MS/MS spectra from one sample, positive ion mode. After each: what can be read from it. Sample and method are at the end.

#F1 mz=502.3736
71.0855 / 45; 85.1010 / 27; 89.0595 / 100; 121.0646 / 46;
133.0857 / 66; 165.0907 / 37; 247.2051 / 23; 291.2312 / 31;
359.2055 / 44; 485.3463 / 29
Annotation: [M+NH4]+ of C27H48O7; a weak lead is CCCCCCCCCc1ccc(OCCOCCOCCOCCOCCOCCO)cc1 or something close to it. Likely class: Benzene and substituted derivatives. Estimated probability 0.51. RT 426 s.
Chance of each structure for C27H48O7 [M+NH4]+: 0.21 CCCCCCC(C)(C)c1ccc(OCCOCCOCCOCCOCCOCCO)cc1; 0.14 CCCCCCCCCc1ccc(OCCOCCOCCOCCOCCOCCO)cc1; 0.65 other

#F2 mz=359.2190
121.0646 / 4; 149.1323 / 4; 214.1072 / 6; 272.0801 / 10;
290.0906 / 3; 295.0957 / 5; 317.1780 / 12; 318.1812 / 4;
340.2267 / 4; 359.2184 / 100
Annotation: Composition C20H32NaO4+; not identified further. A better scan would help confirm this. RT 427 s.

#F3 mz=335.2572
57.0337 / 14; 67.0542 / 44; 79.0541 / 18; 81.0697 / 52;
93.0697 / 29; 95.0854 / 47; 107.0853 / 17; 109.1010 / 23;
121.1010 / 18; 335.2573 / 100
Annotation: Tentatively the lipid MG 18:3 (C21H36O4, [M+H-H2O]+). Estimated probability 0.51. RT 427 s.

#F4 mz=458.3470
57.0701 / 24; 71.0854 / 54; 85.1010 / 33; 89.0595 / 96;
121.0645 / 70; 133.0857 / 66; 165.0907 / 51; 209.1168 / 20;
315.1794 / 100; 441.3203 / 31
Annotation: [M+NH4]+ of C25H44O6; a weak lead is CCCCCCCCCc1ccc(OCCOCCOCCOCCOCCO)cc1 or something close to it. Likely class: Benzene and substituted derivatives. Estimated probability 0.51. RT 427 s.
Chance of each structure for C25H44O6 [M+NH4]+: 0.28 CCCCCCC(C)(C)c1ccc(OCCOCCOCCOCCOCCO)cc1; 0.14 CCCCCCCCCc1ccc(OCCOCCOCCOCCOCCO)cc1; 0.58 other

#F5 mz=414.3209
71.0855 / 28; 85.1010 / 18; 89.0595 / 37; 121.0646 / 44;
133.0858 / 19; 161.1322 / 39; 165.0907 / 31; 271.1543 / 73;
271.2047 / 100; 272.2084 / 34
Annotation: C23H44NO5+; most likely C23H40O5 as [M+NH4]+. No structure assigned. A better scan would help confirm this. Estimated probability 0.91. RT 428 s.
Chance of each structure for C23H40O5 [M+NH4]+: 0.10 CCCCCCC(C)(C)c1ccc(OCCOCCOCCOCCO)cc1; 0.90 other

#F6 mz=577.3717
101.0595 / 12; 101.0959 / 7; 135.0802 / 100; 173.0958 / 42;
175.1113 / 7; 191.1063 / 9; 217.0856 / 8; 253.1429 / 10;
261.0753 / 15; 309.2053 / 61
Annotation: C33H53O8+; most likely C33H52O8 as [M+H]+. No structure assigned. Estimated probability 0.79. RT 429 s.
Chance of each structure for C33H52O8 [M+H]+: 0.17 CCCCOCCOCC(O)COc1ccc(C(C)(C)c2ccc(OCC(O)COCCOCCCC)cc2)cc1 (in silico); 0.83 other

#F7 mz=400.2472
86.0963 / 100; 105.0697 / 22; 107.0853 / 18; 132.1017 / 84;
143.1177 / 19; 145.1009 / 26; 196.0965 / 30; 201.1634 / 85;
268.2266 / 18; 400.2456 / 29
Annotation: [M+H]+ of C24H33NO4; a weak lead is Altersetin, CC=CC=CC1C=CC2CC(C)CCC2C1(C)C(O)=C1C(=O)NC(C(C)O)C1=O or something close to it. Estimated probability 0.50. RT 430 s.
Chance of each structure for C24H33NO4 [M+H]+: 0.27 Altersetin, CC=CC=CC1C=CC2CC(C)CCC2C1(C)C(O)=C1C(=O)NC(C(C)O)C1=O; 0.13 CC=CC=CC1C=CC2CC(C)CCC2C1(C)C(O)=C1C(=O)C(CO)N(C)C1=O; 0.60 other

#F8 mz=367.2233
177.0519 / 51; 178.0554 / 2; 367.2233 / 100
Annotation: Ion formula probably C22H32NaO3+. Estimated probability 0.81. RT 430 s.
Chance of each structure for C22H32O3 [M+Na]+: 0.19 Tricycloalternarene 4a, COC1CCC(=O)C2=C1OC1(C)CC=C(C(C)CCC=C(C)C)C1C2; 0.16 Tricycloalternarene 4b, COC1CCC2=C(CC3C(C(C)CCC=C(C)C)=CCC3(C)O2)C1=O; 0.65 other

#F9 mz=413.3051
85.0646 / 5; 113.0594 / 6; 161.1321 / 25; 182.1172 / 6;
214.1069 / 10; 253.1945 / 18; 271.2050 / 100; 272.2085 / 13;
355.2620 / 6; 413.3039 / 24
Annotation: C27H41O3+; most likely C27H40O3 as [M+H]+. No structure assigned. Estimated probability 0.77. RT 431 s.

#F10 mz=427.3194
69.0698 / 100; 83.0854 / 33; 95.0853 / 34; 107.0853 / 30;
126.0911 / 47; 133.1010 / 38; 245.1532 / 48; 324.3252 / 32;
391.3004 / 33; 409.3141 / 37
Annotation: Fragments with one fitting formula: 133.1010 C10H13+, 126.0911 C7H12NO+, 95.0853 C7H11+, 83.0854 C6H11+, 69.0698 C5H9+. RT 431 s.

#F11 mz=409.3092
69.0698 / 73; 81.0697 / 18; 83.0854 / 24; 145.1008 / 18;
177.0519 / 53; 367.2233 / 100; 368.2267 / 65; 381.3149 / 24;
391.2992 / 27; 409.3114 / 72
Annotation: Ion formula probably C28H41O2+. Estimated probability 0.81. RT 432 s.

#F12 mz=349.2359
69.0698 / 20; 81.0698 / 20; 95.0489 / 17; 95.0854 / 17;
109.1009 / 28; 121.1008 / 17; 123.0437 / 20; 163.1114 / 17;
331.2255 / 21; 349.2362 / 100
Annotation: Composition C21H33O4+; not identified further. A better scan would help confirm this. Estimated probability 0.97. RT 433 s.

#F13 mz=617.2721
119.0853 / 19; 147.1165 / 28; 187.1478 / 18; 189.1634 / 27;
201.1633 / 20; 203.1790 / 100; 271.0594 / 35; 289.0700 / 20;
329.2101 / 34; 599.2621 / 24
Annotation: Candidate ion formulas, none certain: C36H41O9+ (score 0.78, explains 100%). Top candidate: [M+H]+ of C36H40O9. Mass differences fit H2O to 599.2621. Fragments with one fitting formula: 147.1165 C11H15+, 119.0853 C9H11+. RT 433 s.

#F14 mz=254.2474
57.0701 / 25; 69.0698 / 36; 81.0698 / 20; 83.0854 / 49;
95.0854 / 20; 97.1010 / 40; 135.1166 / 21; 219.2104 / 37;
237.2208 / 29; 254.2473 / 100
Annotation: C16H32NO+; most likely C16H31NO as [M+H]+. No structure assigned. Estimated probability 0.75. RT 434 s.

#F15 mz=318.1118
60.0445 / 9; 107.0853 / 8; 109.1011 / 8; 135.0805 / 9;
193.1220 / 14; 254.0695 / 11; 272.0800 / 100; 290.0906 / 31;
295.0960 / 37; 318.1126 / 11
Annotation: Fragments with one fitting formula: 135.0805 C9H11O+, 109.1011 C8H13+, 107.0853 C8H11+, 60.0445 C2H6NO+. RT 435 s.

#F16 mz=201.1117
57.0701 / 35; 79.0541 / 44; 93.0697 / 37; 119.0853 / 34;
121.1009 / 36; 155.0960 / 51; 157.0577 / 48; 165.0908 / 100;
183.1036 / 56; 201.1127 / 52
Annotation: C10H17O4+; most likely C10H16O4 as [M+H]+. No structure assigned. Estimated probability 0.78. RT 436 s.

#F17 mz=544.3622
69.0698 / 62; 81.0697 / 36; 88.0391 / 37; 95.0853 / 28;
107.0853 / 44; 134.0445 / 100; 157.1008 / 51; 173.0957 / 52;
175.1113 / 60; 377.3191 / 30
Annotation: Ion formula probably C32H50NO6+. A better scan would help confirm this. Estimated probability 0.89. RT 437 s.

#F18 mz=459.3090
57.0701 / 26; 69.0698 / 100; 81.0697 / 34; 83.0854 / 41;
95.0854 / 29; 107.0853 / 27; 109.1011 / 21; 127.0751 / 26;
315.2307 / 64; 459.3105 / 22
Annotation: C28H43O5+; most likely C28H42O5 as [M+H]+. No structure assigned. Estimated probability 0.85. RT 438 s.
Chance of each structure for C28H42O5 [M+H]+: 0.09 Chaxine B, CC(C)C(C)C=CC(C)C1CCC2C(=CC(=O)OC3(C)CCC(O)CC3=O)C(=O)CCC21C; 0.06 CC(C)C(C)C=CC(C)C1CCC2C34CCC5C6OOC6CCC5(C)C3C(OO4)C(=O)C12C; 0.85 other

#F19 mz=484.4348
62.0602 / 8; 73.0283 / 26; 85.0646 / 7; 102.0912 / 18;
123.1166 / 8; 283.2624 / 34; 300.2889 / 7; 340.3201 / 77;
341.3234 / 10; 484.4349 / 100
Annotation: Ion formula probably C29H58NO4+. Estimated probability 0.88. RT 438 s.

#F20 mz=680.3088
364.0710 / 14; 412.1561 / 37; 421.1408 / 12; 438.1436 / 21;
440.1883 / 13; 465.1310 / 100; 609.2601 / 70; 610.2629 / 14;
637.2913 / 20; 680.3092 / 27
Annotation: No confident match or formula. RT 439 s.

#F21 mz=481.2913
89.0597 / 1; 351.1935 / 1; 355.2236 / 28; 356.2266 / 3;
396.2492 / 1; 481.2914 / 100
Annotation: C28H42NaO5+; most likely C28H42O5 as [M+Na]+. No structure assigned. Estimated probability 0.82. RT 439 s.
Chance of each structure for C28H42O5 [M+Na]+: 0.30 Chaxine B, CC(C)C(C)C=CC(C)C1CCC2C(=CC(=O)OC3(C)CCC(O)CC3=O)C(=O)CCC21C; 0.05 CC(C)C(C)C=CC(C)C1CCC2C(=CC(=O)OC3CCC(C)(O)C(=O)C3)C(=O)CCC21C; 0.65 other

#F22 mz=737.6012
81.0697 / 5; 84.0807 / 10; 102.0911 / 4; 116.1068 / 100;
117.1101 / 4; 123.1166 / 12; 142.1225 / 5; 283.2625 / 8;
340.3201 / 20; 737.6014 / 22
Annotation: Candidate ion formulas, none certain: C43H81N2O7+ (score 0.51, explains 92%). Fragments with one fitting formula: 123.1166 C9H15+, 116.1068 C6H14NO+, 84.0807 C5H10N+, 81.0697 C6H9+. RT 440 s.

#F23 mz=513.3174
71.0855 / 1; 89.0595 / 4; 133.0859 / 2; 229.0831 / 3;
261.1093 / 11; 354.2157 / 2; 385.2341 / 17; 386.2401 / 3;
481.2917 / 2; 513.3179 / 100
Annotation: Ion formula probably C29H46NaO6+. Estimated probability 0.51. RT 440 s.

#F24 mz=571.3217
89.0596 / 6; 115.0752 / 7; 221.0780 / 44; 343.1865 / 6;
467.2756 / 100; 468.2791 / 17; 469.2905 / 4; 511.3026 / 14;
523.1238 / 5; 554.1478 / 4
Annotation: Fragments with one fitting formula: 115.0752 C6H11O2+, 89.0596 C4H9O2+. RT 441 s.

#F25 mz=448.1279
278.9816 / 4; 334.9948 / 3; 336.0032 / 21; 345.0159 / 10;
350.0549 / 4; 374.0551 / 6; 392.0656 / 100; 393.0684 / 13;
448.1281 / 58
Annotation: Likely metal adduct ion. Estimated probability 0.50. RT 441 s.

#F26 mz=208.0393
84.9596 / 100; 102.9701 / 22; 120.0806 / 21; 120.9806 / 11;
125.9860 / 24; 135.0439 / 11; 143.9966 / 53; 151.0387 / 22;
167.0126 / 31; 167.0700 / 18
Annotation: Reads as calcium adduct ion (CaC7H10N3O2+). A better scan would help confirm this. Estimated probability 0.77. RT 442 s.

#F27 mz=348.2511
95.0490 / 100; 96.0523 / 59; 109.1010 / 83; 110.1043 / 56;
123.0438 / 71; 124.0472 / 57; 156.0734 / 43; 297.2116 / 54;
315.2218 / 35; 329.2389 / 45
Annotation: Fragments with one fitting formula: 123.0438 C7H7O2+, 109.1010 C8H13+, 95.0490 C6H7O+. RT 442 s.

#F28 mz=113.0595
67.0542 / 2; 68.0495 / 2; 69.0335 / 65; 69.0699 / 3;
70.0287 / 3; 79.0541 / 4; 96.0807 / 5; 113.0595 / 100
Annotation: Tentatively (Hydroxyethyl)methacrylate, C=C(C)C(=O)OCCO (C6H10O3, [M+H-H2O]+). Estimated probability 0.67. RT 443 s.
Chance of each structure for C6H10O3 [M+H-H2O]+: 0.67 (Hydroxyethyl)methacrylate, C=C(C)C(=O)OCCO; 0.33 other

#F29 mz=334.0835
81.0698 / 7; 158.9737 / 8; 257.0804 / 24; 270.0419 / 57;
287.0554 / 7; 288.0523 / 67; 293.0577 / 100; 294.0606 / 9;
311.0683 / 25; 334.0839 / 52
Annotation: Fragments with one fitting formula: 81.0698 C6H9+. RT 443 s.

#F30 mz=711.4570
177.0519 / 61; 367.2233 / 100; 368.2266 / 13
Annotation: Ion formula probably C44H64NaO6+. Likely class: Prenol lipids. Estimated probability 0.72. RT 443 s.

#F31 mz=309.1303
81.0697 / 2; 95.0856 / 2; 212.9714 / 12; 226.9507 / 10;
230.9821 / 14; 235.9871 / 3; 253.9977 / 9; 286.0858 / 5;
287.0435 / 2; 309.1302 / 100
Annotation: Ion formula probably C14H22NaO6+. A better scan would help confirm this. RT 446 s.

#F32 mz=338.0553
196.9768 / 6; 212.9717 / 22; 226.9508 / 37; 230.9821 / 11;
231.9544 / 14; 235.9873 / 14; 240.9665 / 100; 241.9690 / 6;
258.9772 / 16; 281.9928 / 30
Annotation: Likely inorganic or metal-containing ion. Estimated probability 0.80. RT 446 s.

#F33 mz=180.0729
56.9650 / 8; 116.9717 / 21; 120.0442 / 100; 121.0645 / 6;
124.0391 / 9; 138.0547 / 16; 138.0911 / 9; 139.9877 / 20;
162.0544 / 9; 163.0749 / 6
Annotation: No annotation. RT 448 s.

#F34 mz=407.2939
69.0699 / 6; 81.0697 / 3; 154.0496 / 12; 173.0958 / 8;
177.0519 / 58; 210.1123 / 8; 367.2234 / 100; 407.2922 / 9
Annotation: Ion formula probably C28H39O2+. Another ion of the same compound would help confirm this. Much of the strong signal is not assigned to this ion. RT 448 s.

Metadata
Sample origin: Alternaria
MS platform: Q Exactive
Preparation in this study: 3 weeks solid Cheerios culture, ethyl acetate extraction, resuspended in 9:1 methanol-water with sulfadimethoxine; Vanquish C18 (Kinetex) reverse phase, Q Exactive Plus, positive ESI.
Time: 3 weeks
Material: fungal culture extract
Method: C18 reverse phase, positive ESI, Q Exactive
Extract: ethyl acetate
Title: Chemical and Genetic Fungal Diversity
Accession: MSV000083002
